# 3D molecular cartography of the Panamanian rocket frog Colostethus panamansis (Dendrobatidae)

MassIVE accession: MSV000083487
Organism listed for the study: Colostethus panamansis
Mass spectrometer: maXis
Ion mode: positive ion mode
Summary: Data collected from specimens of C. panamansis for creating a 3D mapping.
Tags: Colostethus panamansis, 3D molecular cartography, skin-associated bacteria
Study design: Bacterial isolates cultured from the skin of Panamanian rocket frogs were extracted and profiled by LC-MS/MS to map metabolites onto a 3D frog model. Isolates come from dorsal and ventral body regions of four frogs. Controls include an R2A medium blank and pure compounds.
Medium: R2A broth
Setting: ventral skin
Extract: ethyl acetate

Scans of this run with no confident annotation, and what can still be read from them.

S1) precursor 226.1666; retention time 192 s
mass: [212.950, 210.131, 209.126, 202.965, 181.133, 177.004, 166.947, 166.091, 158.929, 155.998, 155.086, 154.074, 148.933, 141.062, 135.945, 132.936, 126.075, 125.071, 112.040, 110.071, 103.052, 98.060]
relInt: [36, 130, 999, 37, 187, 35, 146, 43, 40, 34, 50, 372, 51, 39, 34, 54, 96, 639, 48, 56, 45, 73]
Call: Unassigned.

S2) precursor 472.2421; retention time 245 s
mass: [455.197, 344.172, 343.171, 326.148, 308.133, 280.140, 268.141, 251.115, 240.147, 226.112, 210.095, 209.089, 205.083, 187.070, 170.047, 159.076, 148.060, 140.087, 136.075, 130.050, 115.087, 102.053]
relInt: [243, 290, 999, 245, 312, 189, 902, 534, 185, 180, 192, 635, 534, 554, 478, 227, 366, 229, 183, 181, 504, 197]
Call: Small ions: 115.087 C5H11N2O+, 102.053 C4H8NO2+.

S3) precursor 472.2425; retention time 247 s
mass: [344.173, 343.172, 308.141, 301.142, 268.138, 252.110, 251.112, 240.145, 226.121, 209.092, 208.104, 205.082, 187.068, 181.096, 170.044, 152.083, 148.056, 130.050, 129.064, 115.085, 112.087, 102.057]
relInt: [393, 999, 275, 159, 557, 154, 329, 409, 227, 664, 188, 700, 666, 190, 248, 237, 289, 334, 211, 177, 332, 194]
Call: Small ions: 115.085 C5H11N2O+.

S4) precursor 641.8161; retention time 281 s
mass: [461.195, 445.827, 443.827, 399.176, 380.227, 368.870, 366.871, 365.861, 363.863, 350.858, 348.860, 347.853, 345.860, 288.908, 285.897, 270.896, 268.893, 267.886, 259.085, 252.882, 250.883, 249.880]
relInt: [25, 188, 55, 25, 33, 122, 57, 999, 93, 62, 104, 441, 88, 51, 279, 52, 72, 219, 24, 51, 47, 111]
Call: Reads as inorganic or metal-containing ion.

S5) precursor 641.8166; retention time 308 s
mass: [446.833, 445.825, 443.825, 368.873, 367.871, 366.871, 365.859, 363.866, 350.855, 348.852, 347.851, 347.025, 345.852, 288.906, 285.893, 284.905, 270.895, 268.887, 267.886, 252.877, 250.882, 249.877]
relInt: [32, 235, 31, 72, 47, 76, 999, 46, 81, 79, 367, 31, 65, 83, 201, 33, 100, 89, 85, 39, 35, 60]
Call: Reads as inorganic or metal-containing ion.

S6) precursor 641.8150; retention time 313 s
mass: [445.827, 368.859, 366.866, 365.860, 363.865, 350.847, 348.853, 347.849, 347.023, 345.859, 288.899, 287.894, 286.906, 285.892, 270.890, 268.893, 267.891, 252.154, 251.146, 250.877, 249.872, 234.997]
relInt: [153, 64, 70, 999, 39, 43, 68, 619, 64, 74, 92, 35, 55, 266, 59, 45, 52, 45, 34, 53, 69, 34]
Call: Reads as inorganic or metal-containing ion.

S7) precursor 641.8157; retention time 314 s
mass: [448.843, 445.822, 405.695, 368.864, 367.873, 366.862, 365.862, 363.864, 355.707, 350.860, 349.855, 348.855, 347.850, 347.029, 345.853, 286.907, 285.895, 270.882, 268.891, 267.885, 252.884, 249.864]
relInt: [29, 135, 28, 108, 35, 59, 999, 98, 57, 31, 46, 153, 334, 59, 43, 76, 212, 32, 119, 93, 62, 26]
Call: Reads as inorganic or metal-containing ion.

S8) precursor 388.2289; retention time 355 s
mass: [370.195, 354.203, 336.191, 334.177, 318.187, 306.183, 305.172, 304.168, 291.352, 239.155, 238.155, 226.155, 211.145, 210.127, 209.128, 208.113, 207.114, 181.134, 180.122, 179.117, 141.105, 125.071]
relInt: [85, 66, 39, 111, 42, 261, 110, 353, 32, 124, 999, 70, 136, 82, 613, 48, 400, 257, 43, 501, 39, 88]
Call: Reads as metal adduct ion.

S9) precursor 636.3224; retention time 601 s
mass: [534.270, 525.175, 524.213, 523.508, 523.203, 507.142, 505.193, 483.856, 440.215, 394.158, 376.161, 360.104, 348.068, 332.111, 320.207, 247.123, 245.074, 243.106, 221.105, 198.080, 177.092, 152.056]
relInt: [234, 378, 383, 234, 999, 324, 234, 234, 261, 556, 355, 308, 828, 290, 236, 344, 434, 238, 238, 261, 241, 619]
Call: Formula candidates: C33H50NO9S+ (90% of fragment height).

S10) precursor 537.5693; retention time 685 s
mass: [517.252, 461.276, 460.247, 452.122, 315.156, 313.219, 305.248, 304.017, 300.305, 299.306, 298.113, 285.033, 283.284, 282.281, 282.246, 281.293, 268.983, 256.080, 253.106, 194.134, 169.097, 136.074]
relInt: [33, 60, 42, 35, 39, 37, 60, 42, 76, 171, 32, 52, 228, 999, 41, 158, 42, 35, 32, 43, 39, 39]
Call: Formula candidates: C35H73N2O+ (48% of fragment height).

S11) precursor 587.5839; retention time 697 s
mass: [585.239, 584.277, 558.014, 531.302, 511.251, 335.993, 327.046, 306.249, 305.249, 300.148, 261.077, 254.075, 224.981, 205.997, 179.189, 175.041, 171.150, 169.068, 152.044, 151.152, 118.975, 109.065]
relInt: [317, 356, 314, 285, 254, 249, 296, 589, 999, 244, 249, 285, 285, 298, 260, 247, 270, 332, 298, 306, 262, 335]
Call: Composition C37H76N2NaO+; not identified further. This ion alone may not settle the call.

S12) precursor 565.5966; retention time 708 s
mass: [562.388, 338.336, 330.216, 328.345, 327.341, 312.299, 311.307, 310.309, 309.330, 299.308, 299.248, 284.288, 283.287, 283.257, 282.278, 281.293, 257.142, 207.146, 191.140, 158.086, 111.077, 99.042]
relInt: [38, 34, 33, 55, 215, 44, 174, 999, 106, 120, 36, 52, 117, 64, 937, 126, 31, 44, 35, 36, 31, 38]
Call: Ion C37H77N2O+, likely [M+H]+ of C37H76N2O; structure open. This scan alone may not settle the call.
Fragment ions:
- 327.341: C20H43N2O+
- 311.307: C19H39N2O+
- 310.309: C20H40NO+
- 309.330: C20H41N2+
- 299.308: C18H39N2O+
- 282.278: C18H36NO+
- 281.293: C18H37N2+

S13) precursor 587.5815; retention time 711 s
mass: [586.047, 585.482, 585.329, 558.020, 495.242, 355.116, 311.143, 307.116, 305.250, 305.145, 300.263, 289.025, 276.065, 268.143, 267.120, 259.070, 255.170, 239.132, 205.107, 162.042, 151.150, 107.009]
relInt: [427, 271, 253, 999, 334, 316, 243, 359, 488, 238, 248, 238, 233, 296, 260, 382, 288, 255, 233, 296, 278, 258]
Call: Composition C37H76N2NaO+; not identified further. This ion alone may not settle the call.

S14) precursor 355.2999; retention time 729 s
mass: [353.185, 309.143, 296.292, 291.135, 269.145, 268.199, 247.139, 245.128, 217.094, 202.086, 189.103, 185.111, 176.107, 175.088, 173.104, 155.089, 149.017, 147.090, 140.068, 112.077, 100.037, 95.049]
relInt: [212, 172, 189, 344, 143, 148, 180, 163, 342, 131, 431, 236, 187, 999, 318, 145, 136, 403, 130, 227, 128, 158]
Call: Small ions: 112.077 C6H10NO+.

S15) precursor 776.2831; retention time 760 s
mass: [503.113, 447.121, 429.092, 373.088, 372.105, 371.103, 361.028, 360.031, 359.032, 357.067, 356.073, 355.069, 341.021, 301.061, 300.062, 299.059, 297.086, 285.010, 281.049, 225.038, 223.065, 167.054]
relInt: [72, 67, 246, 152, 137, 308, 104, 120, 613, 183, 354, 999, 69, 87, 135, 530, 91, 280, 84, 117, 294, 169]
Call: Reads as siloxane background ion.

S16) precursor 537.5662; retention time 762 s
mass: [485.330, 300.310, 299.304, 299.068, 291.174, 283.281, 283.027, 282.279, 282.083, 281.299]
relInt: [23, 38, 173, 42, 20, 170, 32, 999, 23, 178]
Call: Formula candidates: C35H73N2O+ (41% of fragment height).

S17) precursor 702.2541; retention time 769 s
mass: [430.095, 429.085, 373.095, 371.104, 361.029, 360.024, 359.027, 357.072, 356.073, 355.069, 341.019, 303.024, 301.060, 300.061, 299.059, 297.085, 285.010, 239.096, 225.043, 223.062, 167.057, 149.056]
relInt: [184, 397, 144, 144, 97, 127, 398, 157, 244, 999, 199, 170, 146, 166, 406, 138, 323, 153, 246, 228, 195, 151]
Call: Reads as siloxane background ion.

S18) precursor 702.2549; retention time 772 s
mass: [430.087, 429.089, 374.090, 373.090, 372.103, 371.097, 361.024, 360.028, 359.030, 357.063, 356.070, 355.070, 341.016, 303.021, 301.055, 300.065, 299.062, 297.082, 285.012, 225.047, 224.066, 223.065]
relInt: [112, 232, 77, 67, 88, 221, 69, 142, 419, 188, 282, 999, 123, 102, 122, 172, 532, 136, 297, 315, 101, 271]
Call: Reads as siloxane background ion.

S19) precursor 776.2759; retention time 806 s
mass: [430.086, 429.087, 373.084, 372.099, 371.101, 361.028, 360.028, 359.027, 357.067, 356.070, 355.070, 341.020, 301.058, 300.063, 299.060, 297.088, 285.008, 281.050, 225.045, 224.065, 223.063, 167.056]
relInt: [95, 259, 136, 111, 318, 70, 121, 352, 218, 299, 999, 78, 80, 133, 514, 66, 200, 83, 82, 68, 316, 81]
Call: Reads as siloxane background ion.

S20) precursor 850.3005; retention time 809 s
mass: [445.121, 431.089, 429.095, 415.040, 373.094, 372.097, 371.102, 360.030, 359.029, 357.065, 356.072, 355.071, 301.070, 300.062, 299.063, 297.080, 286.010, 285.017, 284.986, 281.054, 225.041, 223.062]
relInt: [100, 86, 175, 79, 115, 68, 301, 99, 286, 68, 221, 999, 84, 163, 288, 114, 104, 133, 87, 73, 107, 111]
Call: Reads as siloxane background ion.

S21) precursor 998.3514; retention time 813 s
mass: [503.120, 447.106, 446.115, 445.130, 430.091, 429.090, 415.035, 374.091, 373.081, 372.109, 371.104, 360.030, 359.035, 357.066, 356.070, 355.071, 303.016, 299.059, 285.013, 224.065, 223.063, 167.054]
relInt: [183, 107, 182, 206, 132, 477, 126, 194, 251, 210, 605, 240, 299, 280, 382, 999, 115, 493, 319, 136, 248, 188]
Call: Reads as siloxane background ion. This scan alone may not settle the call.

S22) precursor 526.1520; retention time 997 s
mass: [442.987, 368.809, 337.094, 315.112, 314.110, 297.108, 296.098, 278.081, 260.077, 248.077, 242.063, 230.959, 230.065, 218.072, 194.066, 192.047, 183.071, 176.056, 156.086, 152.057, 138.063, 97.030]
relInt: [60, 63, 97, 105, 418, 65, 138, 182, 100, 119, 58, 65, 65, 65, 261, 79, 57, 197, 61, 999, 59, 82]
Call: Formula candidates: C18H28N3O15+ (90% of fragment height); C23H28NO13+ (86% of fragment height).
